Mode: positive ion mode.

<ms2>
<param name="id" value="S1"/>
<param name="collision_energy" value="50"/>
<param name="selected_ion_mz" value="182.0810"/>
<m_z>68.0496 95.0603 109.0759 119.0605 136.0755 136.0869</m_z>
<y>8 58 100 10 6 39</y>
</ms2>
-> By mass alone: 136.0869 C7H10N3+, 136.0755 C8H10NO+, 119.0605 C7H7N2+, 109.0759 C6H9N2+, 68.0496 C4H6N+. No confident formula. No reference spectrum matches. The spectrum may be mixed. Observed at 564 s.

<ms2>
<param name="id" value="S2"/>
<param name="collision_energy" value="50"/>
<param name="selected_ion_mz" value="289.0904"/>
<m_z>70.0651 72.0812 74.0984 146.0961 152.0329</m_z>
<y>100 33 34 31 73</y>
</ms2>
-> Best ion formula, uncertain: C11H14N4NaO4+. A better scan would help confirm this. Confidence 0.71. Observed at 563 s.
Chance of each structure for C11H14N4O4 [M+Na]+: O=C1CCC(C(=O)NC(Cc2cnc[nH]2)C(=O)O)N1: 28%; not listed: 72%
Annotated peaks: 70.0651 C4H8N+; 72.0812 C4H10N+; 146.0961 C10H12N+; 152.0329 C5H4N4O2+•

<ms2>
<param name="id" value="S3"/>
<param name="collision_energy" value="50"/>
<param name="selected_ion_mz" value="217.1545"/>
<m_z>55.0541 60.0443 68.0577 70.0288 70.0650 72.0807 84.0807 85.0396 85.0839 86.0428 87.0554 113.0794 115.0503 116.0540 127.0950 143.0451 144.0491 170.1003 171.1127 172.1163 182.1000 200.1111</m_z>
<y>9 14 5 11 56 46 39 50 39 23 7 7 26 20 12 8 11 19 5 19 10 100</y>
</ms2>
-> Composition C10H21N2O3+; not identified further. A better scan would help confirm this. The spectrum may be mixed. Observed at 563 s.

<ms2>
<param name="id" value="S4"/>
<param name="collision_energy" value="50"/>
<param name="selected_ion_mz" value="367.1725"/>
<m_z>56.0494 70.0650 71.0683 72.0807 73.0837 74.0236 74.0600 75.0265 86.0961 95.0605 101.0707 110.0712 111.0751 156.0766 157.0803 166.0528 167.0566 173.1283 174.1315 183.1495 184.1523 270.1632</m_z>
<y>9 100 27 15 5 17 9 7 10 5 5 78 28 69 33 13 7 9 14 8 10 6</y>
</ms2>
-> Ion C14H28N3O6S+, likely [M+H]+ of C14H27N3O6S; structure open. Class: Polypeptides. The selected precursor is its M+1 isotope peak. Confidence 0.92. The spectrum may be mixed. Observed at 561 s.

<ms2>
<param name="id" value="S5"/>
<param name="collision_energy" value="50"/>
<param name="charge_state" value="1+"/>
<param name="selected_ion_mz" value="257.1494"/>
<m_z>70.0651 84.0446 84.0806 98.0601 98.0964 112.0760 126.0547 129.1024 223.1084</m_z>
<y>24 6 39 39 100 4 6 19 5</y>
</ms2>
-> Ion C12H21N2O4+, likely [M+H]+ of C12H20N2O4; structure open. Class: Carboxylic acids and derivatives. Confidence 0.74. The spectrum may be mixed. Observed at 564 s.
Chance of each structure for C12H20N2O4 [M+H]+: CCC(C)C(NC(=O)CN1CCCC1=O)C(=O)O: 10%; CC(C)CC(NC(=O)C1CCCN1C=O)C(=O)O (in silico): 6%; CCC(C)C(NC(=O)C1CCCN1C=O)C(=O)O (in silico): 5%; CC(C)CC(NC(=O)CN1CCCC1=O)C(=O)O: 3%; not listed: 76%
Annotated peaks: 70.0651 C4H8N+; 84.0446 C4H6NO+; 84.0806 C5H10N+; 98.0601 C5H8NO+; 98.0964 C6H12N+; 112.0760 C6H10NO+; 126.0547 C6H8NO2+; 129.1024 C6H13N2O+; 223.1084 C11H15N2O3+

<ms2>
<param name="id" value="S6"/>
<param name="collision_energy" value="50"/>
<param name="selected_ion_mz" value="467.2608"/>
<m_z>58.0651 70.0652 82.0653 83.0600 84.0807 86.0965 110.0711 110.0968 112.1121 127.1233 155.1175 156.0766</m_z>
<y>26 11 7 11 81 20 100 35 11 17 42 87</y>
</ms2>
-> Ranked ion formulas (unconfirmed): C21H35N6O6+, score 0.82. If right, neutral C21H34N6O6, [M+H]+. If C21H35N6O6+: peaks explained: 156.0766 C6H10N3O2+, 155.1175 C8H15N2O+, 127.1233 C7H15N2+, 112.1121 C7H14N+, 110.0968 C7H12N+, 110.0711 C5H8N3+, 86.0965 C5H12N+, 84.0807 C5H10N+, 83.0600 C4H7N2+, 82.0653 C5H8N+, 70.0652 C4H8N+, 58.0651 C3H8N+. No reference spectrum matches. Observed at 565 s.

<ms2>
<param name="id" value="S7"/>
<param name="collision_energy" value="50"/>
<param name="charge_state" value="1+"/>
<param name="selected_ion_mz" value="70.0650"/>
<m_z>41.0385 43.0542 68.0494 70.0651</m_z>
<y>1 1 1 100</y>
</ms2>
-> Composition C4H8N+; not identified further. Confidence 0.99. Observed at 561 s.
Annotated peaks: 41.0385 C3H5+; 43.0542 C3H7+; 70.0651 C4H8N+ (precursor)

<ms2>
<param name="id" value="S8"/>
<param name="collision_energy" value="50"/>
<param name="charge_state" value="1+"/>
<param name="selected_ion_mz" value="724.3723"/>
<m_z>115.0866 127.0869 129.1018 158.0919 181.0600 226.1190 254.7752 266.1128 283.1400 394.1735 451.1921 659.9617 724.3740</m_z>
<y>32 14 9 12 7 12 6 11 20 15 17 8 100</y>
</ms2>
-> Best ion formula, uncertain: C30H50N11O10+. Confidence 0.65. Observed at 562 s.
Chance of each structure for C30H49N11O10 [M+H]+: CC(C)C(NC(=O)CNC(=O)C(CCC(N)=O)NC(=O)C1CCCN1C(=O)CNC(=O)C1CCC(=O)N1)C(=O)NC(CCCNC(=N)N)C(=O)O (in silico): 13%; not listed: 87%
Annotated peaks: 115.0866 C5H11N2O+; 127.0869 C6H11N2O+; 129.1018 C6H13N2O+; 158.0919 C6H12N3O2+; 181.0600 C8H9N2O3+; 226.1190 C10H16N3O3+; 266.1128 C12H16N3O4+; 283.1400 C12H19N4O4+; 394.1735 C18H20N9O2+; 724.3740 C30H50N11O10+ (precursor)

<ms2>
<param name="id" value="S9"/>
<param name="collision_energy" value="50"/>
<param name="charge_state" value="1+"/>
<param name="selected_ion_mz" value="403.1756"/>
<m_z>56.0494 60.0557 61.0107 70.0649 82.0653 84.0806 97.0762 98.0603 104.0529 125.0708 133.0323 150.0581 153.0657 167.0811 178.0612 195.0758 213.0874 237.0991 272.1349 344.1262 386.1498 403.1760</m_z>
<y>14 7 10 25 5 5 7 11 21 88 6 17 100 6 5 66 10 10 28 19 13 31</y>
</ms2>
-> Precursor loses NH3 to 386.1498. Ranked ion formulas (unconfirmed): C15H27N6O5S+, score 0.50; C23H23N4O3+, score 0.49. If right, neutral C15H26N6O5S, [M+H]+. If C15H27N6O5S+: assigned ions: 386.1498 C15H24N5O5S+, 272.1349 C10H18N5O4+, 195.0758 C9H11N2O3+, 178.0612 C8H8N3O2+, 167.0811 C8H11N2O2+, 153.0657 C7H9N2O2+, 150.0581 C5H12NO2S+, 133.0323 C5H9O2S+, 125.0708 C6H9N2O+, 104.0529 C4H10NS+, 98.0603 C5H8NO+, 97.0762 C5H9N2+, 84.0806 C5H10N+, 82.0653 C5H8N+, 70.0649 C4H8N+, 61.0107 C2H5S+, 56.0494 C3H6N+. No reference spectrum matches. Observed at 559 s.

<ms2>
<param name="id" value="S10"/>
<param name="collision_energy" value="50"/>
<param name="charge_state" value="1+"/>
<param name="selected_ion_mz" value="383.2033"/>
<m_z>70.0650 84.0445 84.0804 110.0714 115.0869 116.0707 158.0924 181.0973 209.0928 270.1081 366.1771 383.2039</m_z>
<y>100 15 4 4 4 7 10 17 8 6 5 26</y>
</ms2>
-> [M+H]+ of C16H26N6O5; a weak lead is PyroGlu-Pro-Arg, NC(N)=NCCCC(NC(=O)C1CCCN1C(=O)C1CCC(=O)N1)C(=O)O or something close to it. Class: Polypeptides. Confidence 0.59. Observed at 559 s.
Chance of each structure for C16H26N6O5 [M+H]+: PyroGlu-Pro-Arg, NC(N)=NCCCC(NC(=O)C1CCCN1C(=O)C1CCC(=O)N1)C(=O)O: 59%; not listed: 41%
Annotated peaks: 70.0650 C4H8N+; 84.0445 C4H6NO+; 84.0804 C5H10N+; 110.0714 C5H8N3+; 115.0869 C5H11N2O+; 116.0707 C5H10NO2+; 158.0924 C6H12N3O2+; 181.0973 C9H13N2O2+; 209.0928 C10H13N2O3+; 270.1081 C11H16N3O5+; 366.1771 C16H24N5O5+; 383.2039 C16H27N6O5+ (precursor)

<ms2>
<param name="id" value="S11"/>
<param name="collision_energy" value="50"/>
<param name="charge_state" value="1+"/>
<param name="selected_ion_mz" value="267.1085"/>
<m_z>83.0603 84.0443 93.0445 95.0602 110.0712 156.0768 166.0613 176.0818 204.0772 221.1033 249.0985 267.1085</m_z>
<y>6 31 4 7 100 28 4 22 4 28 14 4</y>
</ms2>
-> [M+H]+ of C11H14N4O4; a weak lead is O=C1CCC(C(=O)NC(Cc2cnc[nH]2)C(=O)O)N1 or something close to it. Class: Carboxylic acids and derivatives. Confidence 0.52. Observed at 565 s.
Chance of each structure for C11H14N4O4 [M+H]+: O=C1CCC(C(=O)NC(Cc2cnc[nH]2)C(=O)O)N1: 37%; not listed: 63%
Annotated peaks: 83.0603 C4H7N2+; 84.0443 C4H6NO+; 93.0445 C5H5N2+; 95.0602 C5H7N2+; 110.0712 C5H8N3+; 156.0768 C6H10N3O2+; 166.0613 C7H8N3O2+; 176.0818 C9H10N3O+; 204.0772 C10H10N3O2+; 221.1033 C10H13N4O2+; 249.0985 C11H13N4O3+; 267.1085 C11H15N4O4+ (precursor)

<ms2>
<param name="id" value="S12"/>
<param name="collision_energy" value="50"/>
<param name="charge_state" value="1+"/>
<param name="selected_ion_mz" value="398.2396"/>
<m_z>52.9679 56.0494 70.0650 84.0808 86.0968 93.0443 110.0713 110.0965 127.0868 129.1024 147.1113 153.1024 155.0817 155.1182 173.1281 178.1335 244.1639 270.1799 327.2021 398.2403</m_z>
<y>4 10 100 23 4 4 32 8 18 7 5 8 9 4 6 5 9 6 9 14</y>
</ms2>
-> Ion C18H32N5O5+, likely [M+H]+ of C18H31N5O5; structure open. Class: Polypeptides. Confidence 0.89. Observed at 559 s.
Chance of each structure for C18H31N5O5 [M+H]+: NCCCCC(NC(=O)C1CCCN1C(=O)C1CCCN1C(=O)CN)C(=O)O (in silico): 13%; NCCCCC(NC(=O)C1CCCN1C(=O)CNC(=O)C1CCCN1)C(=O)O (in silico): 4%; not listed: 83%
Annotated peaks: 56.0494 C3H6N+; 70.0650 C4H8N+; 84.0808 C5H10N+; 86.0968 C5H12N+; 93.0443 C5H5N2+; 110.0713 C5H8N3+; 110.0965 C7H12N+; 127.0868 C6H11N2O+; 129.1024 C6H13N2O+; 153.1024 C8H13N2O+; 155.0817 C7H11N2O2+; 155.1182 C8H15N2O+; 173.1281 C8H17N2O2+; 178.1335 C10H16N3+; 327.2021 C15H27N4O4+; 398.2403 C18H32N5O5+ (precursor)

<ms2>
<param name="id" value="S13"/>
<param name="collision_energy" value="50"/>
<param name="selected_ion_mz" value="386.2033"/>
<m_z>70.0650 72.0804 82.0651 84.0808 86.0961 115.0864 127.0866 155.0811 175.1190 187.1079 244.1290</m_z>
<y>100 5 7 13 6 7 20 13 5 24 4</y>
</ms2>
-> Ion C16H28N5O6+, likely [M+H]+ of C16H27N5O6; structure open. Class: Polypeptides. Confidence 0.83. Observed at 563 s.
Chance of each structure for C16H27N5O6 [M+H]+: CC(N)C(=O)NC(C)C(=O)NCC(=O)N1CCCC1C(=O)NC(C)C(=O)O (in silico): 17%; not listed: 83%
Annotated peaks: 70.0650 C4H8N+; 72.0804 C4H10N+; 82.0651 C5H8N+; 84.0808 C5H10N+; 86.0961 C5H12N+; 115.0864 C5H11N2O+; 127.0866 C6H11N2O+; 155.0811 C7H11N2O2+; 175.1190 C6H15N4O2+; 187.1079 C8H15N2O3+; 244.1290 C10H18N3O4+

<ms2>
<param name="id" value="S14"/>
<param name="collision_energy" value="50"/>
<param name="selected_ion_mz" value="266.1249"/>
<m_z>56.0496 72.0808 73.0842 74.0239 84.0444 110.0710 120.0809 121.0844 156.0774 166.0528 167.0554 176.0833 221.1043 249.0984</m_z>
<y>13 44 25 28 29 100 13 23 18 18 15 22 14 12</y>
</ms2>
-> Composition C10H21N2O4S+; not identified further. The selected precursor is its M+1 isotope peak. Observed at 560 s.

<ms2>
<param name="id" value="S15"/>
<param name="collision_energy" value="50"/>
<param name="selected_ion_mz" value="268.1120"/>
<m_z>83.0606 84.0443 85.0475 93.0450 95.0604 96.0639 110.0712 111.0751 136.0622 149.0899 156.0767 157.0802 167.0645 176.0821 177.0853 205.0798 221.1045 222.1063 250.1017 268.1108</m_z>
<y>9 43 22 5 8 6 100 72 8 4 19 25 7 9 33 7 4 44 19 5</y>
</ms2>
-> Composition C11H15N4O4+; not identified further. The selected precursor is its M+1 isotope peak. Observed at 559 s.

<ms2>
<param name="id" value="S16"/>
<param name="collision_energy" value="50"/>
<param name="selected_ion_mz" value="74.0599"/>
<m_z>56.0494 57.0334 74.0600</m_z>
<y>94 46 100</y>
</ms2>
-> Ion C3H8NO+, likely [M+H]+ of C3H7NO; structure open. Confidence 0.92. Observed at 563 s.
Chance of each structure for C3H7NO [M+H]+: Aminoacetone, CC(=O)CN: 23%; not listed: 77%
Annotated peaks: 56.0494 C3H6N+; 57.0334 C3H5O+; 74.0600 C3H8NO+ (precursor)

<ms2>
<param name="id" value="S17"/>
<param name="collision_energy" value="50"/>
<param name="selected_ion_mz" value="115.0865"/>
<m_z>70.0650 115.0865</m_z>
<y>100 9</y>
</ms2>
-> Composition C5H11N2O+; not identified further. Class: Carboxylic acids and derivatives. Confidence 1.00. Observed at 565 s.
Chance of each structure: 3-aminopiperidin-2-one, NC1CCCNC1=O as [M+H]+: 14%; Ornithine, NCCCC(N)C(=O)O as [M+H-H2O]+: 14%; prolinamide, NC(=O)C1CCCN1 as [M+H]+: 7%; not listed: 65%
Annotated peaks: 70.0650 C4H8N+; 115.0865 C5H11N2O+ (precursor)

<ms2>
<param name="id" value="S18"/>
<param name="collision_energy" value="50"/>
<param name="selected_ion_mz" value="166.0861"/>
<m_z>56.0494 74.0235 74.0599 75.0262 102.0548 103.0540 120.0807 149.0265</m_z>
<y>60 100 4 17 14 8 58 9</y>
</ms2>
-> [M+H]+ of C9H11NO2, probably Phenylalanine, NC(Cc1ccccc1)C(=O)O. Class: Carboxylic acids and derivatives. Confidence 0.85. The spectrum may be mixed. Observed at 566 s.
Chance of each structure for C9H11NO2 [M+H]+: Phenylalanine, NC(Cc1ccccc1)C(=O)O: 85%; not listed: 15%
Annotated peaks: 56.0494 C3H6N+; 74.0235 C2H4NO2+; 74.0599 C3H8NO+; 102.0548 C4H8NO2+; 103.0540 C8H7+; 120.0807 C8H10N+ phenylalanine immonium

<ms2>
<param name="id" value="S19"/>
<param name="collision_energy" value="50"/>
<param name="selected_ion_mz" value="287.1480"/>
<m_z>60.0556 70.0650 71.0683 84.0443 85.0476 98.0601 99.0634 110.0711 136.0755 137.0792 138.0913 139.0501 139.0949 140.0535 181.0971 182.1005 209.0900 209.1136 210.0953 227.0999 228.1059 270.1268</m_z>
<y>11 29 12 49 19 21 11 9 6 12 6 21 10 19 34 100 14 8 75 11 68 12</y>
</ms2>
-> By mass alone: 139.0501 C6H7N2O2+, 138.0913 C8H12NO+, 136.0755 C8H10NO+, 110.0711 C5H8N3+, 98.0601 C5H8NO+, 84.0443 C4H6NO+, 70.0650 C4H8N+. No confident formula. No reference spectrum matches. The spectrum may be mixed. Observed at 565 s.

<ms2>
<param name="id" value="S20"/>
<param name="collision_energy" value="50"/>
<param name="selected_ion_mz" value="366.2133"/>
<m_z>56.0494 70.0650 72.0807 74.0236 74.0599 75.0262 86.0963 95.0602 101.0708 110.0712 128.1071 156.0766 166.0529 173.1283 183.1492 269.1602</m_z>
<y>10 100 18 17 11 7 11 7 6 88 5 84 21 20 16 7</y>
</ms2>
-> [M+H]+ of C17H27N5O4; a weak lead is CCC(C)C(NC(=O)C1CCCN1)C(=O)NC(Cc1cnc[nH]1)C(=O)O or something close to it. Confidence 0.51. Observed at 561 s.
Chance of each structure for C17H27N5O4 [M+H]+: CCC(C)C(NC(=O)C1CCCN1)C(=O)NC(Cc1cnc[nH]1)C(=O)O: 18%; CC(C)CC(NC(=O)C1CCCN1)C(=O)NC(Cc1cnc[nH]1)C(=O)O: 8%; not listed: 74%
Annotated peaks: 56.0494 C3H6N+; 70.0650 C4H8N+; 72.0807 C4H10N+; 74.0236 C2H4NO2+; 74.0599 C3H8NO+; 86.0963 C5H12N+; 95.0602 C5H7N2+; 101.0708 C4H9N2O+; 110.0712 C5H8N3+; 128.1071 C7H14NO+; 156.0766 C6H10N3O2+; 166.0529 C11H6N2+•; 173.1283 C8H17N2O2+; 183.1492 C10H19N2O+; 269.1602 C12H21N4O3+

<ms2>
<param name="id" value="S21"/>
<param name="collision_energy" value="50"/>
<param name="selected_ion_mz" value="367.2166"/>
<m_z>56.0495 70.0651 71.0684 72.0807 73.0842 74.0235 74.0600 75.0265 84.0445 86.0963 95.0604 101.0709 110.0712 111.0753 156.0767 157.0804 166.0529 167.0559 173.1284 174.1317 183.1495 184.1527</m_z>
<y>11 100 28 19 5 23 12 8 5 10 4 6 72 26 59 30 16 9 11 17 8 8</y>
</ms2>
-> [M+H]+ of C17H27N5O4; a weak lead is CCC(C)C(NC(=O)C1CCCN1)C(=O)NC(Cc1cnc[nH]1)C(=O)O or something close to it. The selected precursor is its M+1 isotope peak. Confidence 0.50. Observed at 563 s.

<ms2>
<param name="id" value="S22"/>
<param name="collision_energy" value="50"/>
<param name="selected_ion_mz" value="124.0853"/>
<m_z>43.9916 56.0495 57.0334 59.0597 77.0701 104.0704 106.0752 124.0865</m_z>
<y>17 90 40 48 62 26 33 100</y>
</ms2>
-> Precursor loses H2O to 106.0752. By mass alone: 56.0495 C3H6N+. No confident formula. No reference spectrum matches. Observed at 562 s.

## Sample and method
Sample origin: Escherichia coli
Mass spectrometer: Thermo Orbitrap Exploris 240
Sample metadata: material: culture supernatant; treatment: untreated growth control; strain: clinical isolate; time: 0 h
Title: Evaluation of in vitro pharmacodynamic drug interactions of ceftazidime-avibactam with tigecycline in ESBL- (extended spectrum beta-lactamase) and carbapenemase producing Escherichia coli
